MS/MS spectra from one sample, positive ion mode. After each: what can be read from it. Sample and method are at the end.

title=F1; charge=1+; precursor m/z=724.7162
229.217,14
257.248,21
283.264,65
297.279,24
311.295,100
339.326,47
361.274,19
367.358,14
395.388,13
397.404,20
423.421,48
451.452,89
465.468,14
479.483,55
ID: Ion formula probably C46H94NO4+. tR 4310 s.
Annotated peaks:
  479.483: C32H63O2+
  465.468: C31H61O2+
  451.452: C30H59O2+
  423.421: C28H55O2+
  397.404: C26H53O2+
  395.388: C26H51O2+
  367.358: C24H47O2+
  339.326: C22H43O2+
  311.295: C20H39O2+
  297.279: C19H37O2+
  283.264: C18H35O2+
  257.248: C16H33O2+
  229.217: C14H29O2+

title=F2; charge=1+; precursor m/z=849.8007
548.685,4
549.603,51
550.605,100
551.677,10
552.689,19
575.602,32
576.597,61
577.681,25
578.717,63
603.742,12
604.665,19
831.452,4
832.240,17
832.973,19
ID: Ion formula probably C53H105N2O5+. Another ion of the same compound would help confirm this. tR 4307 s.

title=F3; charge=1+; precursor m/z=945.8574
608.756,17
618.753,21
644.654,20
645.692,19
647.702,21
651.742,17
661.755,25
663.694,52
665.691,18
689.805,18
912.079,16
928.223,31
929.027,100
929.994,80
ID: Ion formula probably C59H113N2O6+. Another ion of the same compound would help confirm this. tR 4310 s.

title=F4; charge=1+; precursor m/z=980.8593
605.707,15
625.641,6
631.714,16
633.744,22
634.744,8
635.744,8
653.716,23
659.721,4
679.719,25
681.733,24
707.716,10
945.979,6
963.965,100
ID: Ion formula probably C63H114NO6+. A better scan would help confirm this. tR 4306 s.

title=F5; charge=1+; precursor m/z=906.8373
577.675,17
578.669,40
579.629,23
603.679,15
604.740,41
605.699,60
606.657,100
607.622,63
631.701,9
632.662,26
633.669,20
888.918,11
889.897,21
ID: Ion formula probably C57H110NO6+. What was isolated is the M+2 isotope of that ion. tR 4309 s.

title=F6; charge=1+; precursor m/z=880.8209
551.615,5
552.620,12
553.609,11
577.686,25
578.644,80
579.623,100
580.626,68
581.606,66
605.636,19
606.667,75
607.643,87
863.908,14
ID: The ion is C55H108NO6+. What was isolated is the M+2 isotope of that ion. tR 4309 s.

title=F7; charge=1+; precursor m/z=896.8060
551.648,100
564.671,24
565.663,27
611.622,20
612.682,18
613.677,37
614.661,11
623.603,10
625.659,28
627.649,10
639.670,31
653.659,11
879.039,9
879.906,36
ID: Ion formula probably C58H106NO5+. A better scan would help confirm this. tR 4308 s.

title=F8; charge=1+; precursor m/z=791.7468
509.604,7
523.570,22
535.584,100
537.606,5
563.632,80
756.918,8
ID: Ion formula probably C51H99O5+. tR 4307 s.

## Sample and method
Species: Homo sapiens
Mass spectrometer: LTQ Orbitrap Velos
Study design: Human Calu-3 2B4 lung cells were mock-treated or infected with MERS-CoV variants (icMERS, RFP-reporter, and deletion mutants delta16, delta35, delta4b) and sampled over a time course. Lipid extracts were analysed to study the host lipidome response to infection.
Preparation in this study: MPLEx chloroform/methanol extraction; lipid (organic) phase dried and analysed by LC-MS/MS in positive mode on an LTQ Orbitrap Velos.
Time: 7 hours
Material: Calu-3 2B4 cells
Treatment: icMERS-CoV infection
Method: lipidomics, positive mode
Title: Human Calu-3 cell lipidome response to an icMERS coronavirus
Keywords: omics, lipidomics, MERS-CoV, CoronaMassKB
